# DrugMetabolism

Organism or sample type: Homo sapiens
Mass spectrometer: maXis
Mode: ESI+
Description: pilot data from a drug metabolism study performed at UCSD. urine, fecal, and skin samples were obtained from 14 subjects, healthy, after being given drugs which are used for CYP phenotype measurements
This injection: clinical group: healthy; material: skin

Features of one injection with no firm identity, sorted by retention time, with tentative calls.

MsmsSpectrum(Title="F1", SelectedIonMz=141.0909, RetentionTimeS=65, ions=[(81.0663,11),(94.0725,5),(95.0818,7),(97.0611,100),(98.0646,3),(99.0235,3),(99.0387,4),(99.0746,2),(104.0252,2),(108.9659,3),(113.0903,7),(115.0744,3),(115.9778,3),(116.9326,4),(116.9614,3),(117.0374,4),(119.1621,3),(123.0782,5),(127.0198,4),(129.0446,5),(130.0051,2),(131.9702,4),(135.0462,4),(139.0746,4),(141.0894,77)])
Ion formula C8H13O2+; adduct and structure open. This scan alone may not settle the call. Some main peaks are unassigned, so the spectrum may be mixed.

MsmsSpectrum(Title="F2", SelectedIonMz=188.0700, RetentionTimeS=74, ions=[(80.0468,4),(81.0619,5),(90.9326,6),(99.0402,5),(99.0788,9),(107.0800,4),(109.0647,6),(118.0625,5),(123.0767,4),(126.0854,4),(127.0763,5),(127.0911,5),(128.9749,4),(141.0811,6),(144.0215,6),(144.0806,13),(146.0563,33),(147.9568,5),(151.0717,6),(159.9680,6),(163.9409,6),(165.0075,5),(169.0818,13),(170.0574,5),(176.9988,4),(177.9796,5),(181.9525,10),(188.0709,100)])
Tentative composition C11H10NO2+.

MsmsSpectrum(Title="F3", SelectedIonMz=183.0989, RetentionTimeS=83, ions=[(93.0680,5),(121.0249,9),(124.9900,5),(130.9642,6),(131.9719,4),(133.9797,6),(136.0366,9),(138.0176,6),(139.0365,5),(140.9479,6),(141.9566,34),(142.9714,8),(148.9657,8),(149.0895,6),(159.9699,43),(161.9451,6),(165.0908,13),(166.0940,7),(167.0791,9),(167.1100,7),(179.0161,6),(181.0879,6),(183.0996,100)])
Reads as inorganic or metal-containing ion. This scan alone may not settle the call.

MsmsSpectrum(Title="F4", SelectedIonMz=143.1050, RetentionTimeS=85, ions=[(83.0451,7),(83.0829,7),(84.9565,3),(85.0604,18),(90.9468,2),(97.0973,11),(107.0816,14),(113.9595,2),(116.0553,2),(123.0508,2),(125.0941,58,"C8H13O+ (loss of H2O)"),(126.0969,5),(143.1046,100,"precursor")])
Ion formula C8H15O2+; adduct and structure open. This scan alone may not settle the call.

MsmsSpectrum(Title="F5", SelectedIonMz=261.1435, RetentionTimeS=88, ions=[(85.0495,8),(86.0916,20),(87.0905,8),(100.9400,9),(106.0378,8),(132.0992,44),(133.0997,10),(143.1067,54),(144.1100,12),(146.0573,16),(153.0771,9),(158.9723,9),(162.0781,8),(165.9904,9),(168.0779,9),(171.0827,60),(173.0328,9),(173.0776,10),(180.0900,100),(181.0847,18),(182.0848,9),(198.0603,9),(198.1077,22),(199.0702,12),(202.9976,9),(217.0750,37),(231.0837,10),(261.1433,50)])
Ion formula C11H21N2O5+; adduct and structure open. This scan alone may not settle the call.

MsmsSpectrum(Title="F6", SelectedIonMz=405.1819, RetentionTimeS=89, ions=[(143.0986,5),(164.0793,4),(181.0695,5),(183.0981,5),(187.0634,4),(198.0873,5),(199.0649,20),(217.0760,22,"C15H9N2+"),(218.0895,4),(227.0646,6),(229.0959,5,"C13H13N2O2+"),(235.0984,5),(245.0702,100,"C16H9N2O+"),(246.0714,8),(250.8696,7),(263.0451,4),(263.0777,38,"C16H11N2O2+"),(264.0812,10),(284.0501,5),(295.0323,4),(298.1458,4),(310.0139,4),(315.1080,4),(325.1469,4),(341.1611,6,"C23H21N2O+ (loss of CH2O2 + H2O)"),(359.1802,19),(385.1319,7),(389.1382,4)])
Tentative composition C24H25N2O4+. This scan alone may not settle the call.

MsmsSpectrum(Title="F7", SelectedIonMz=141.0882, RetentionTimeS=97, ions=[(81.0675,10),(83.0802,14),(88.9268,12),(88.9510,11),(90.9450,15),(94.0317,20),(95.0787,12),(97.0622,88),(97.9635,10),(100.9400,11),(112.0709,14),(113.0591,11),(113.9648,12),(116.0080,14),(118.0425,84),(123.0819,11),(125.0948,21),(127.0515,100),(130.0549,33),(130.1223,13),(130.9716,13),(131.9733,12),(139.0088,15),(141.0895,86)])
Tentative composition C6H14NaO2+. This scan alone may not settle the call. Some main peaks are unassigned, so the spectrum may be mixed.

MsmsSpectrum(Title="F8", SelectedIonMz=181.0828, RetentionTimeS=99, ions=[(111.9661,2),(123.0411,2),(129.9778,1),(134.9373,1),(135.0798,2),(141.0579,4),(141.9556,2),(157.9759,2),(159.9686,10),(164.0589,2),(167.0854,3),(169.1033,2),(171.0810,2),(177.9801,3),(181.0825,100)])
Reads as inorganic or metal-containing ion. This scan alone may not settle the call.

MsmsSpectrum(Title="F9", SelectedIonMz=159.1003, RetentionTimeS=101, ions=[(81.0655,7),(95.0837,9,"C7H11+ (loss of CH2O2 + H2O)"),(97.0585,18),(109.0982,6),(114.1239,6),(117.0341,8),(123.0760,9),(125.0001,17),(131.0029,5),(131.9767,9),(141.0889,100,"C8H13O2+ (loss of H2O)"),(142.0972,6),(146.9619,6),(159.1042,9)])
Ion C8H15O3+, likely [M+H]+ of C8H14O3; structure open. This scan alone may not settle the call.

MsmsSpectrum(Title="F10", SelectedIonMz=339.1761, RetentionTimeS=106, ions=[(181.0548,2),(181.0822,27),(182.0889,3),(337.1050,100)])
Tentative composition C16H28NaO6+. Some main peaks are unassigned, so the spectrum may be mixed.

MsmsSpectrum(Title="F11", SelectedIonMz=365.1370, RetentionTimeS=109, ions=[(145.0308,3),(181.0817,13,"C8H14NaO3+"),(183.0995,2),(196.1290,2),(198.0131,2),(209.0774,2,"C9H14NaO4+"),(222.0516,2),(233.0704,2),(234.0272,4),(238.0301,3),(238.0573,3),(239.0539,2),(282.0855,2),(288.9185,2),(301.9827,1),(306.1057,2),(320.0403,3),(336.0977,2),(350.9969,2),(363.1508,3),(365.1365,100,"precursor")])
Tentatively Di(propylene glycol) dibenzoate, CC(COCC(C)OC(=O)c1ccccc1)OC(=O)c1ccccc1 (C20H22O5, [M+Na]+). This ion alone may not settle the call.

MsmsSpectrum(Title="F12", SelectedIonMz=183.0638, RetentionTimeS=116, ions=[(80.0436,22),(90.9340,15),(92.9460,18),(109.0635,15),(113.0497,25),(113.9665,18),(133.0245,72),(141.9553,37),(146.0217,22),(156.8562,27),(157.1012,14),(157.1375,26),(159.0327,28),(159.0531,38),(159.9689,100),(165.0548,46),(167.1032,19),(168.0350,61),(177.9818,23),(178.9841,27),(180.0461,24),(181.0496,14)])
Tentative composition C9H11O4+. This scan alone may not settle the call.

MsmsSpectrum(Title="F13", SelectedIonMz=210.1114, RetentionTimeS=119, ions=[(105.0300,19),(108.0303,4),(111.0694,5),(113.9873,5),(129.0223,6),(136.0531,6),(149.0589,100,"C9H9O2+ (loss of C2H7NO)"),(150.0679,10),(151.0699,3),(155.0776,5),(161.0402,5),(165.0458,9),(167.0345,5),(178.0405,7),(179.0340,7),(187.1109,4),(188.0790,6),(192.1034,7),(196.7817,7),(204.9771,3),(210.1132,42,"precursor")])
Ion formula C11H16NO3+; adduct and structure open. Likely class: Benzene and substituted derivatives. This scan alone may not settle the call.

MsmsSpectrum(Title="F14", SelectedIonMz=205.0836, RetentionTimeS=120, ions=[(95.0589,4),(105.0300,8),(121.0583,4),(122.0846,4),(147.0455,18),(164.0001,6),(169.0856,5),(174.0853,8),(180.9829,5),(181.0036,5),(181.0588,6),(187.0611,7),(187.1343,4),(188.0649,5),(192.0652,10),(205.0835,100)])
Tentative composition C10H14NaO3+. This scan alone may not settle the call.

MsmsSpectrum(Title="F15", SelectedIonMz=295.1298, RetentionTimeS=122, ions=[(84.0415,10),(86.0900,18),(102.0380,7),(109.0486,7,"C3H9O4+"),(111.0417,11),(119.0313,9),(120.0763,40),(130.0510,8,"C5H8NO3+"),(131.0499,8,"C9H7O+"),(133.0948,8),(136.0730,10),(139.0415,7),(158.8997,7),(166.0834,100),(167.0901,38,"C6H15O5+"),(182.0735,8),(189.0720,9),(207.1032,10),(232.0964,39,"C13H14NO3+ (loss of CH5NO2)"),(235.0295,8),(254.0605,7),(260.1382,13),(262.1028,10),(267.0708,11),(273.0446,11),(275.0812,8),(278.0956,12),(295.1300,67,"precursor")])
Tentatively Glutamylphenylalanine, NC(CCC(=O)NC(Cc1ccccc1)C(=O)O)C(=O)O (C14H18N2O5, [M+H]+). Likely class: Carboxylic acids and derivatives.
Candidates for C14H18N2O5 [M+H]+, with the chance of each: Glutamylphenylalanine, NC(CCC(=O)NC(Cc1ccccc1)C(=O)O)C(=O)O: 0.58; something else: 0.42

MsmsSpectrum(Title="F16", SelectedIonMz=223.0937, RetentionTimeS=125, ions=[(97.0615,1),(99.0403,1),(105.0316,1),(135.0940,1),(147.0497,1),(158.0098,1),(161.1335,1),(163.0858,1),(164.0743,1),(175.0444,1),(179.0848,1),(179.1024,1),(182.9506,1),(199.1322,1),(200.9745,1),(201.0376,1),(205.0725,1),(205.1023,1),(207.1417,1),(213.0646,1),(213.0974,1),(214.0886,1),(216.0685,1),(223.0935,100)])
Tentative composition C10H16NaO4+. This scan alone may not settle the call.

MsmsSpectrum(Title="F17", SelectedIonMz=183.1014, RetentionTimeS=125, ions=[(81.0669,3),(85.0617,5),(90.9436,2),(93.0675,5),(95.0825,6),(97.0585,2),(97.9653,2),(99.0400,7),(99.0784,2,"C6H11O+ (loss of C4H4O2)"),(101.0550,2),(105.0614,2),(109.0977,7),(119.0831,4),(123.0774,8),(125.0577,29,"C7H9O2+ (loss of C3H6O)"),(127.0762,2,"C7H11O2+ (loss of C3H4O)"),(137.0941,12,"C9H13O+ (loss of CH2O2)"),(138.0986,2),(141.0863,2),(141.9555,3),(143.9674,2),(147.0791,4,"C10H11O+ (loss of 2 H2O)"),(150.0636,2),(155.1071,11,"C9H15O2+ (loss of CO)"),(165.0903,37,"C10H13O2+ (loss of H2O)"),(166.0943,7),(177.9809,2),(183.1013,100,"precursor")])
Ion C10H15O3+, likely [M+H]+ of C10H14O3; structure open. This scan alone may not settle the call.

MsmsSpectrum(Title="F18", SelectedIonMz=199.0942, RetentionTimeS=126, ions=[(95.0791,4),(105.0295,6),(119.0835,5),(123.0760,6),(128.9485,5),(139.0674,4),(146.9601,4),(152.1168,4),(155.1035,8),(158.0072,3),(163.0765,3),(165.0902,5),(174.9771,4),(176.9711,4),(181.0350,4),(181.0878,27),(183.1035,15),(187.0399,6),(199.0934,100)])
Tentative composition C10H15O4+. The call may need more than this one scan.

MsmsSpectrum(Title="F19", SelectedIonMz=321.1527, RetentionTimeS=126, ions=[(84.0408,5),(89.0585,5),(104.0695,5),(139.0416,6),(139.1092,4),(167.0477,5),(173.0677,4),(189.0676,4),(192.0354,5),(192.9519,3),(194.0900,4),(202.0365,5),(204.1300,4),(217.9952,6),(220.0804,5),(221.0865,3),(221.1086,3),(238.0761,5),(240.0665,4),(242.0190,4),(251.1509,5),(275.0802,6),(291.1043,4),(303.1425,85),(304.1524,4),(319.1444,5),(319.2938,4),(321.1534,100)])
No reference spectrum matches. Ranked ion formulas (unconfirmed): C13H22N4NaO4+ 0.11. Neutral losses: H2O to 303.1425. Fragments with one fitting formula: 104.0695 C4H10NO2+, 89.0585 C4H9O2+.
